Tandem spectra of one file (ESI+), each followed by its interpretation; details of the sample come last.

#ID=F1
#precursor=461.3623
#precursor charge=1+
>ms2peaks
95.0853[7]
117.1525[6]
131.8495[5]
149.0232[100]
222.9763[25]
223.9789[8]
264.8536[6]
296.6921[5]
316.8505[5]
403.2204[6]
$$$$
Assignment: Ion C29H49O4+, likely [M+H]+ of C29H48O4; structure open. Class: Benzene and substituted derivatives. Retention 78.9 min.
Assigned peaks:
- m/z 149.0232 C8H5O3+
- m/z 95.0853 C7H11+
Structure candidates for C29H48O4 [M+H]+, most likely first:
- 1-O-decyl 2-O-undecyl benzene-1,2-dicarboxylate, CCCCCCCCCCCOC(=O)c1ccccc1C(=O)OCCCCCCCCCC: 15%
- 2-henicosoxycarbonylbenzoic acid, CCCCCCCCCCCCCCCCCCCCCOC(=O)c1ccccc1C(=O)O: 5%
- 1-O-octyl 2-O-tridecyl benzene-1,2-dicarboxylate, CCCCCCCCCCCCCOC(=O)c1ccccc1C(=O)OCCCCCCCC: 4%
- something else: 76%

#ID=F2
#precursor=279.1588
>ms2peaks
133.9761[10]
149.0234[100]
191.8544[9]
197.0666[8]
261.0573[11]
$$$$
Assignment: Ion C16H23O4+, likely [M+H]+ of C16H22O4; structure open. Class: Benzene and substituted derivatives. Retention 79.1 min.
Assigned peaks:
- m/z 149.0234 C8H5O3+
Structure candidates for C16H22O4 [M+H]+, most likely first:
- Diisobutyl phthalate, CC(C)COC(=O)c1ccccc1C(=O)OCC(C)C: 30%
- Octyl hydrogen phthalate, CCCCCCCCOC(=O)c1ccccc1C(=O)O: 7%
- Dibutyl phthalate, CCCCOC(=O)c1ccccc1C(=O)OCCCC: 6%
- 2-Methyl butyl propyl phthalate, CCCOC(=O)c1ccccc1C(=O)OCC(C)CC: 3%
- something else: 54%

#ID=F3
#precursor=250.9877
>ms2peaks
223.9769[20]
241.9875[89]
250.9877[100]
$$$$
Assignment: Reads as inorganic or metal-containing ion. Retention 79.1 min.

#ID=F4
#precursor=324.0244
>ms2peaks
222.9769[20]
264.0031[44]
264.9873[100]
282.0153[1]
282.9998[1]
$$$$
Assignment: Formula candidates: C11H12NNaO7P+ (score 0.32, explains 100%). Losses from the precursor: C2H4O2 to 264.0031. Retention 79.3 min.

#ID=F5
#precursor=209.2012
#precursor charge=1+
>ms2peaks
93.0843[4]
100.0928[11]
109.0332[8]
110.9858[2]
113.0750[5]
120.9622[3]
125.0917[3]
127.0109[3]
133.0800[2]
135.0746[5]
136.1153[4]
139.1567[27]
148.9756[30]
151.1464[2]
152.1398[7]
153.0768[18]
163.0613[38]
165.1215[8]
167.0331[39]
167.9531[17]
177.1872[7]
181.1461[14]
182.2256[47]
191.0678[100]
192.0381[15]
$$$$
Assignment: Composition C13H25N2+; not identified further. This scan alone may not settle the call. Some main peaks are unassigned, so the spectrum may be mixed. Retention 79.6 min.

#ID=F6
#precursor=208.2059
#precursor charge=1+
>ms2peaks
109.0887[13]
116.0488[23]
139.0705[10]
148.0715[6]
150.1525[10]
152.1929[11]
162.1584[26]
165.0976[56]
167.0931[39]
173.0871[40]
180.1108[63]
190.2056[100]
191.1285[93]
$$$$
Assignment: Ion formula probably C14H26N+. Some main peaks are unassigned, so the spectrum may be mixed. Retention 79.6 min.

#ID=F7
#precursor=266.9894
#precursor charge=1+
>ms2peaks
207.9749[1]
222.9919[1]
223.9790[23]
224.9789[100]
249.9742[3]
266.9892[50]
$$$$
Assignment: Reads as inorganic or metal-containing ion. Retention 79.8 min.

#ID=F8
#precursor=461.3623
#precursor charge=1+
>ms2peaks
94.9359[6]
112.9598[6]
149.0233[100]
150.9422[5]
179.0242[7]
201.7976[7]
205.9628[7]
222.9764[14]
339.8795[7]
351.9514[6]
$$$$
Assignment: Ion C29H49O4+, likely [M+H]+ of C29H48O4; structure open. Class: Benzene and substituted derivatives. Retention 79.9 min.
Assigned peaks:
- m/z 149.0233 C8H5O3+
Structure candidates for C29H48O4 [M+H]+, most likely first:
- 1-O-decyl 2-O-undecyl benzene-1,2-dicarboxylate, CCCCCCCCCCCOC(=O)c1ccccc1C(=O)OCCCCCCCCCC: 15%
- 2-henicosoxycarbonylbenzoic acid, CCCCCCCCCCCCCCCCCCCCCOC(=O)c1ccccc1C(=O)O: 5%
- 1-O-octyl 2-O-tridecyl benzene-1,2-dicarboxylate, CCCCCCCCCCCCCOC(=O)c1ccccc1C(=O)OCCCCCCCC: 4%
- something else: 76%

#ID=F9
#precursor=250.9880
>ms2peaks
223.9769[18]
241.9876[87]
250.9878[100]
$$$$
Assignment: Reads as inorganic or metal-containing ion. Retention 80.2 min.

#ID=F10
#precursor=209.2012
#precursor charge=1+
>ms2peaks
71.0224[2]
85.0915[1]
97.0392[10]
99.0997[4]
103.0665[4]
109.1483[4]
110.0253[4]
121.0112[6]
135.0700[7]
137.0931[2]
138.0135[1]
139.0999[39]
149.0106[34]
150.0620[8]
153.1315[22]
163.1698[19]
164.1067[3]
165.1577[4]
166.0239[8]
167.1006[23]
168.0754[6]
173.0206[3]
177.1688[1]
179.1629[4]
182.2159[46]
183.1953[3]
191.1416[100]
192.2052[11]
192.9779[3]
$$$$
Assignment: Composition C13H25N2+; not identified further. This scan alone may not settle the call. Some main peaks are unassigned, so the spectrum may be mixed. Retention 80.7 min.

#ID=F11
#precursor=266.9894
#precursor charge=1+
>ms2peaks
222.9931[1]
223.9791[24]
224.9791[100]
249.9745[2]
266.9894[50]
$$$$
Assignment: Reads as inorganic or metal-containing ion. Retention 80.9 min.

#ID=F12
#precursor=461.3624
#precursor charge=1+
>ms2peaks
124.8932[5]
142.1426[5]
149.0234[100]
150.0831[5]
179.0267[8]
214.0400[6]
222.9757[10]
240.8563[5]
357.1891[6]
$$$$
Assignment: Ion C29H49O4+, likely [M+H]+ of C29H48O4; structure open. Class: Benzene and substituted derivatives. Retention 80.9 min.
Assigned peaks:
- m/z 149.0234 C8H5O3+
Structure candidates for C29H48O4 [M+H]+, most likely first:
- 1-O-decyl 2-O-undecyl benzene-1,2-dicarboxylate, CCCCCCCCCCCOC(=O)c1ccccc1C(=O)OCCCCCCCCCC: 15%
- 2-henicosoxycarbonylbenzoic acid, CCCCCCCCCCCCCCCCCCCCCOC(=O)c1ccccc1C(=O)O: 5%
- 1-O-octyl 2-O-tridecyl benzene-1,2-dicarboxylate, CCCCCCCCCCCCCOC(=O)c1ccccc1C(=O)OCCCCCCCC: 4%
- something else: 76%

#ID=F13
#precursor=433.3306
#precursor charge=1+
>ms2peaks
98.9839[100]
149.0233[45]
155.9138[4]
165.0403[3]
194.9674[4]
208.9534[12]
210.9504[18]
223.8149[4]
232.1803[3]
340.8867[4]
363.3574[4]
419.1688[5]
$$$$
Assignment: Ion formula probably C27H45O4+. Some main peaks are unassigned, so the spectrum may be mixed. Retention 81.1 min.

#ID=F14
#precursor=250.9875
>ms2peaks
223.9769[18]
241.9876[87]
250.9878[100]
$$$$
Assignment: Reads as inorganic or metal-containing ion. Retention 81.2 min.

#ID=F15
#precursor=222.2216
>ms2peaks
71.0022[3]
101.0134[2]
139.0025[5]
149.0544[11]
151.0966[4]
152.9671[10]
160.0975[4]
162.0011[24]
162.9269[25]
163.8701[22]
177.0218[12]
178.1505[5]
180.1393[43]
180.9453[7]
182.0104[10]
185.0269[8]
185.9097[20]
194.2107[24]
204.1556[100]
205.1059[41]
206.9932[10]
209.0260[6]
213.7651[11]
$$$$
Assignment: Ion formula probably C15H28N+. This ion alone may not settle the call. Some main peaks are unassigned, so the spectrum may be mixed. Retention 81.3 min.

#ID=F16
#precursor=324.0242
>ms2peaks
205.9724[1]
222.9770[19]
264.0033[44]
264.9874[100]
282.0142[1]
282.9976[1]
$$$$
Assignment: Formula candidates: C11H12NNaO7P+ (score 0.49, explains 96%); C6H16NO10P2+ (score 0.17, explains 96%). Losses from the precursor: C2H4O2 to 264.0033. Retention 81.4 min.

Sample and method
Species: Homo sapiens
Acquired on: LTQ Orbitrap Velos
Time: 36 h
Treatment: mock infection (no virus)
Material: primary lung fibroblasts
Method: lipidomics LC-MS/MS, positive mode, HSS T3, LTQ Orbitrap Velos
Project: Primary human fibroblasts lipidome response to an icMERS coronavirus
